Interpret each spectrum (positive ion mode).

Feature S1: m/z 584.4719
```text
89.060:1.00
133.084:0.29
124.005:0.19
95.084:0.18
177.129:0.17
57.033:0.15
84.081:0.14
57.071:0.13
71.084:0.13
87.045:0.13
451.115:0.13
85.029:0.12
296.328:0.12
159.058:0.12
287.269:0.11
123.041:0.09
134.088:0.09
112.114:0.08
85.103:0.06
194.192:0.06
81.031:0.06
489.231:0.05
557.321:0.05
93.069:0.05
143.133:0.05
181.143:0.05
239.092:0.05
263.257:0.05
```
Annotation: Ion formula probably C30H66NO9+. It comes off at 368 s.
Ranked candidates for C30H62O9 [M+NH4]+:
- CCCCCCCCCCCCCCOCCOCCOCCOCCOCCOCCOCCOCCO, p=0.38
- not listed, p=0.62
Peak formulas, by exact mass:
- 57.033 C3H5O+
- 57.071 C4H9+
- 85.029 C4H5O2+
- 87.045 C4H7O2+
- 89.060 C4H9O2+

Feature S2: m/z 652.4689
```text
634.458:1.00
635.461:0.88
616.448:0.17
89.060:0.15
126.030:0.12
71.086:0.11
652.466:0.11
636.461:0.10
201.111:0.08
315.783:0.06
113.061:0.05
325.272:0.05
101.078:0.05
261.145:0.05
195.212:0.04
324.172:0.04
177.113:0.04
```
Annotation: Ion C39H62N3O5+, likely [M+H]+ of C39H61N3O5; structure open. It comes off at 368 s.
Peak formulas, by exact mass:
- 71.086 C5H11+
- 126.030 C4H4N3O2+
- 261.145 C11H21N2O5+
- 616.448 C39H58N3O3+ (loss of 2 H2O)
- 634.458 C39H60N3O4+ (loss of H2O)
- 652.466 precursor

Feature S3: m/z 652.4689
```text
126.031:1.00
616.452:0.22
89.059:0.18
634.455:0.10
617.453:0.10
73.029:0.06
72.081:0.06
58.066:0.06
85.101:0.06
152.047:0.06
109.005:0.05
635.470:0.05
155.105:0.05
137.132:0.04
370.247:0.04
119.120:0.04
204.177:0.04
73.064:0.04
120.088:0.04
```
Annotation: Ion C39H62N3O5+, likely [M+H]+ of C39H61N3O5; structure open. A better scan would help confirm this. It comes off at 368 s.
Peak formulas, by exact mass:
- 58.066 C3H8N+
- 72.081 C4H10N+
- 73.029 C3H5O2+
- 85.101 C6H13+
- 126.031 C6H6O3+•
- 137.132 C10H17+
- 370.247 C22H32N3O2+
- 634.455 C39H60N3O4+ (loss of H2O)

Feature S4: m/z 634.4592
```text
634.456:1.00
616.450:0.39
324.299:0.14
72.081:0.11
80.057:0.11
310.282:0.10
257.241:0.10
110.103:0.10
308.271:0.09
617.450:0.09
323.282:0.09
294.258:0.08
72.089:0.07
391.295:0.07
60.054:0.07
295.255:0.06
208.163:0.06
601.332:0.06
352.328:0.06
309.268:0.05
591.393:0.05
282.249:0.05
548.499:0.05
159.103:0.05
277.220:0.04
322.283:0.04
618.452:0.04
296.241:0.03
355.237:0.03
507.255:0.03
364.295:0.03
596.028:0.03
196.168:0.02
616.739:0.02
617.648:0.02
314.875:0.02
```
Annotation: Ion formula probably C39H60N3O4+. This ion alone may not settle the call. It comes off at 368 s.

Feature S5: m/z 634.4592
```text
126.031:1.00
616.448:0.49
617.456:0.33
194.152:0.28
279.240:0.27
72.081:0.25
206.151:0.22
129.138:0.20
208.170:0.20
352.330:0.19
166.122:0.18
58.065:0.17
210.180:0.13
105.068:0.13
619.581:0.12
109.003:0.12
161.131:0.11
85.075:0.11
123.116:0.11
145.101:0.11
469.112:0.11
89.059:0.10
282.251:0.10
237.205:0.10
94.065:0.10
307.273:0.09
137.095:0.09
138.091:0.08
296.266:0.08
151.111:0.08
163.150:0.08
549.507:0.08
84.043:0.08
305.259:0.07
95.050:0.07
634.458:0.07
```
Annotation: Ion formula probably C39H60N3O4+. This ion alone may not settle the call. It comes off at 369 s.
Peak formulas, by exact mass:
- 58.065 C3H8N+
- 72.081 C4H10N+
- 84.043 C4H6NO+
- 94.065 C6H8N+
- 95.050 C6H7O+
- 109.003 C4HN2O2+
- 126.031 C4H4N3O2+
- 138.091 C8H12NO+
- 145.101 C11H13+
- 161.131 C12H17+
- 166.122 C10H16NO+
- 208.170 C13H22NO+
- 305.259 C19H33N2O+
- 307.273 C19H35N2O+
- 352.330 C21H42N3O+
- 616.448 C39H58N3O3+ (loss of H2O)
- 617.456 C39H59N3O3+•
- 634.458 precursor

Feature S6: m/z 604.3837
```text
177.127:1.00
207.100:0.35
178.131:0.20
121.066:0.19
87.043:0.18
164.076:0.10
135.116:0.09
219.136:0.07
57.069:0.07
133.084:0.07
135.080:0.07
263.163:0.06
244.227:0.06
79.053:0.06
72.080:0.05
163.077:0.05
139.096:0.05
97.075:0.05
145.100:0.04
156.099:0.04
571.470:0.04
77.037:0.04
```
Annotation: [M+NH4]+ of C34H50O8; probably Cc1cc(CCC(=O)OCCOCCOCCOC(=O)CCc2cc(C)c(O)c(C(C)(C)C)c2)cc(C(C)(C)C)c1O or a near isomer. A better scan would help confirm this. It comes off at 369 s.
Ranked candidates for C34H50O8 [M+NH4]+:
- Cc1cc(CCC(=O)OCCOCCOCCOC(=O)CCc2cc(C)c(O)c(C(C)(C)C)c2)cc(C(C)(C)C)c1O, p=0.31
- not listed, p=0.69
Peak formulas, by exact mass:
- 57.069 C4H9+
- 87.043 C4H7O2+
- 121.066 C8H9O+
- 135.080 C9H11O+
- 135.116 C10H15+
- 177.127 C12H17O+
- 244.227 C14H30NO2+
- 263.163 C16H23O3+

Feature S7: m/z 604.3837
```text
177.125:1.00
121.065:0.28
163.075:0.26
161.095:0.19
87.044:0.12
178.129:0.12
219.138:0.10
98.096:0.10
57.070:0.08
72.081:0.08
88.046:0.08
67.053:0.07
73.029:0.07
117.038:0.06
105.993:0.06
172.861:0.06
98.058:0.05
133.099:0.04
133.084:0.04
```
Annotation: Ion formula probably C34H54NO8+. A better scan would help confirm this. Some main peaks are unassigned, so the spectrum may be mixed. It comes off at 369 s.

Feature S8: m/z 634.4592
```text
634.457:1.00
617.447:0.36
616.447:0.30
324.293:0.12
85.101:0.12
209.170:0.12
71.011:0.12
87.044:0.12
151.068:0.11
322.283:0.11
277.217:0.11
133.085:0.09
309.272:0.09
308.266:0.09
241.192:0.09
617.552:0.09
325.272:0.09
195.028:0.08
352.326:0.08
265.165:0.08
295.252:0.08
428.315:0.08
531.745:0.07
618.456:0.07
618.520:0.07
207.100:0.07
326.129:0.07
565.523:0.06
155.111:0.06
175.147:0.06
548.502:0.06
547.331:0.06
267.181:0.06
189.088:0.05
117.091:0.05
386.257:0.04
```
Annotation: Ion formula probably C39H60N3O4+. This ion alone may not settle the call. It comes off at 370 s.

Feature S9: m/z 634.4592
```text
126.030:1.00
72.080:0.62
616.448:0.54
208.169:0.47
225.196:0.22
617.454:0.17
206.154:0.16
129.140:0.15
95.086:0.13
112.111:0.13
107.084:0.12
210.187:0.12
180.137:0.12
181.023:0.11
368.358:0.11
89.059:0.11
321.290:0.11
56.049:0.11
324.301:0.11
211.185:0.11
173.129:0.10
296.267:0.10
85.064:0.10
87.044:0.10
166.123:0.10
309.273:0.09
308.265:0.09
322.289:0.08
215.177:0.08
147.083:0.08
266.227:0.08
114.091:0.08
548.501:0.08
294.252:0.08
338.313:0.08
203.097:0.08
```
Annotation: Ion formula probably C39H60N3O4+. This ion alone may not settle the call. It comes off at 370 s.
Peak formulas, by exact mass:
- 56.049 C3H6N+
- 72.080 C4H10N+
- 85.064 C5H9O+
- 87.044 C4H7O2+
- 95.086 C7H11+
- 112.111 C7H14N+
- 114.091 C6H12NO+
- 126.030 C4H4N3O2+
- 166.123 C10H16NO+
- 173.129 C8H17N2O2+
- 181.023 C7H5N2O4+
- 206.154 C13H20NO+
- 208.169 C13H22NO+
- 225.196 C13H25N2O+
- 321.290 C20H37N2O+
- 324.301 C19H38N3O+
- 616.448 C39H58N3O3+ (loss of H2O)
- 617.454 C39H59N3O3+•

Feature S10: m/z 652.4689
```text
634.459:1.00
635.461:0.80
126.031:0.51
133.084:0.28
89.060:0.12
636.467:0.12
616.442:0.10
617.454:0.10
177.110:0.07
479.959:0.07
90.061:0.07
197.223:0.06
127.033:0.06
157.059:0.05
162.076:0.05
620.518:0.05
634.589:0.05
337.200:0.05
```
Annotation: Ion formula probably C39H62N3O5+. It comes off at 370 s.
Peak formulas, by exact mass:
- 126.031 C6H6O3+•
- 162.076 C6H12NO4+
- 337.200 C19H29O5+
- 634.459 C39H60N3O4+ (loss of H2O)

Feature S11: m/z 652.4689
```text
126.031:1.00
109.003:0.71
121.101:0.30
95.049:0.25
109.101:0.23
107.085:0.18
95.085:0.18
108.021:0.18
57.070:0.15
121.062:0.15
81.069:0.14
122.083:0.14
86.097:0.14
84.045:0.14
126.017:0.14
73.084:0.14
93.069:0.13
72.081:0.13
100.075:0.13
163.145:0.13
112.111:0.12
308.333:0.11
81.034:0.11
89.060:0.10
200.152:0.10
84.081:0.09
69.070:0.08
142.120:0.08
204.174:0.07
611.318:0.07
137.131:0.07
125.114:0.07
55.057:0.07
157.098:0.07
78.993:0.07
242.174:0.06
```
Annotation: Ion C39H62N3O5+, likely [M+H]+ of C39H61N3O5; structure open. A better scan would help confirm this. It comes off at 370 s.
Peak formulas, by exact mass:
- 57.070 C4H9+
- 69.070 C5H9+
- 72.081 C4H10N+
- 81.034 C5H5O+
- 81.069 C6H9+
- 84.045 C4H6NO+
- 84.081 C5H10N+
- 86.097 C5H12N+
- 95.049 C6H7O+
- 95.085 C7H11+
- 107.085 C8H11+
- 108.021 C6H4O2+•
- 109.003 C4HN2O2+
- 109.101 C8H13+
- 112.111 C7H14N+
- 121.101 C9H13+
- 122.083 C7H10N2+•
- 126.031 C6H6O3+•
- 157.098 C7H13N2O2+
- 163.145 C7H19N2O2+
- 204.174 C14H22N+
- 242.174 C13H24NO3+

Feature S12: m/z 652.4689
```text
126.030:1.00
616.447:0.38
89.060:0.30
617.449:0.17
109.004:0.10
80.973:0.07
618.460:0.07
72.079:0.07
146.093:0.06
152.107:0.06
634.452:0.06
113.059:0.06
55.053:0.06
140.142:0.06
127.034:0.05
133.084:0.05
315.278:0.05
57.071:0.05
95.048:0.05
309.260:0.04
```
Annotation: Ion formula probably C39H62N3O5+. It comes off at 371 s.
Peak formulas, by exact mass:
- 55.053 C4H7+
- 109.004 C4HN2O2+
- 126.030 C4H4N3O2+
- 146.093 C5H12N3O2+
- 152.107 C9H14NO+
- 315.278 C21H35N2+
- 616.447 C39H58N3O3+ (loss of 2 H2O)

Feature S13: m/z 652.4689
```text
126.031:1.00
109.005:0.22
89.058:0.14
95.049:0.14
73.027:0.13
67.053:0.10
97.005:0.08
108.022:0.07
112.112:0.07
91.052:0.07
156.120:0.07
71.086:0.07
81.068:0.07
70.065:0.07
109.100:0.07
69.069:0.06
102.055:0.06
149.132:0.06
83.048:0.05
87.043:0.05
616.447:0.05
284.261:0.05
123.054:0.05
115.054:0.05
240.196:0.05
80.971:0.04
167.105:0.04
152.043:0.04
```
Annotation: Ion C39H62N3O5+, likely [M+H]+ of C39H61N3O5; structure open. A better scan would help confirm this. It comes off at 371 s.
Peak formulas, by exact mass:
- 69.069 C5H9+
- 70.065 C4H8N+
- 71.086 C5H11+
- 87.043 C4H7O2+
- 95.049 C6H7O+
- 102.055 C4H8NO2+
- 112.112 C7H14N+
- 115.054 C9H7+
- 126.031 C6H6O3+•
- 149.132 C11H17+
- 240.196 C14H26NO2+
- 616.447 C39H58N3O3+ (loss of 2 H2O)

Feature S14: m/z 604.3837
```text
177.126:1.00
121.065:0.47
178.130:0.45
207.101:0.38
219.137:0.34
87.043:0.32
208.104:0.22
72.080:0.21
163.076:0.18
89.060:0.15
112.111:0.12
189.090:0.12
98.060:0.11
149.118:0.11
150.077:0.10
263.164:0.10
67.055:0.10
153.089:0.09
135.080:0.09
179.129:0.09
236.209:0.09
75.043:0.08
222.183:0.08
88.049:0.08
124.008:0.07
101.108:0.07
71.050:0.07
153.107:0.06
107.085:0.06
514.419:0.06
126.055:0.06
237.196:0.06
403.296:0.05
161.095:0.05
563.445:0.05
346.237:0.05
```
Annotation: Ion formula probably C34H54NO8+. Class: Benzene and substituted derivatives. It comes off at 371 s.
Peak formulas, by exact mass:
- 71.050 C4H7O+
- 75.043 C3H7O2+
- 107.085 C8H11+
- 121.065 C8H9O+
- 135.080 C9H11O+
- 149.118 C7H17O3+
- 161.095 C11H13O+
- 163.076 C10H11O2+
- 189.090 C12H13O2+
- 207.101 C12H15O3+
- 219.137 C14H19O2+
- 263.164 C16H23O3+
- 346.237 C21H32NO3+

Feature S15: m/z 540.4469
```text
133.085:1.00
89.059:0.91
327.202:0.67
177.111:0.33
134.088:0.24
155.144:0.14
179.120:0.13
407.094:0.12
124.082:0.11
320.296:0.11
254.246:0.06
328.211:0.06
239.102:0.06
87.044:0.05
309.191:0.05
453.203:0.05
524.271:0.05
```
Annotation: [M+NH4]+ of C28H58O8; a weak lead is CCCCCCCCCCCCCCOCCOCCOCCOCCOCCOCCOCCO or something close to it. Class: Organooxygen compounds. A better scan would help confirm this. It comes off at 371 s.
Ranked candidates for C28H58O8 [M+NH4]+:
- CCCCCCCCCCCCCCOCCOCCOCCOCCOCCOCCOCCO, p=0.57
- not listed, p=0.43
Peak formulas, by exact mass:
- 87.044 C4H7O2+
- 155.144 C10H19O+
- 327.202 C14H31O8+

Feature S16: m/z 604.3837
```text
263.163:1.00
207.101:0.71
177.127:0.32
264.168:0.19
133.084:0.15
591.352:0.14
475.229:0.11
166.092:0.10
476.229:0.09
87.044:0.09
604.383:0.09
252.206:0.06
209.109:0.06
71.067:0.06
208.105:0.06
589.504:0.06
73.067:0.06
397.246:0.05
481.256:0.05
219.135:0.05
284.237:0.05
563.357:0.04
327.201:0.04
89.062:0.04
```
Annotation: [M+NH4]+ of C34H50O8, probably Cc1cc(CCC(=O)OCCOCCOCCOC(=O)CCc2cc(C)c(O)c(C(C)(C)C)c2)cc(C(C)(C)C)c1O. Class: Benzene and substituted derivatives. It comes off at 372 s.
Ranked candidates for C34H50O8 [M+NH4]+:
- Cc1cc(CCC(=O)OCCOCCOCCOC(=O)CCc2cc(C)c(O)c(C(C)(C)C)c2)cc(C(C)(C)C)c1O, p=0.71
- Cc1cc(O)c(C(C)(C)C)cc1CCC(=O)OCCOCCOCCOC(=O)CCc1cc(C(C)(C)C)c(O)cc1C, p=0.05
- not listed, p=0.24
Peak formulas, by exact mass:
- 87.044 C4H7O2+
- 177.127 C12H17O+ (piece *Cc1cc(C)c(O)c(C(C)(C)C)c1)
- 207.101 C12H15O3+
- 263.163 C16H23O3+ (piece *CCOC(=O)CCc1cc(C)c(O)c(C(C)(C)C)c1)
- 284.237 C20H30N+
- 327.201 C14H31O8+
- 476.229 C25H34NO8+
- 563.357 C32H51O8+ (loss of C2H3N)
- 604.383 precursor

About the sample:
Organism or sample type: Tunicata
Instrument: 6545 Q-TOF LC/MS
Preparation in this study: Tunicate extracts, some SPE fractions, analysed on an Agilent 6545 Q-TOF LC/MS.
Method: Agilent 6545 Q-TOF LC/MS
Material: tunicate
Data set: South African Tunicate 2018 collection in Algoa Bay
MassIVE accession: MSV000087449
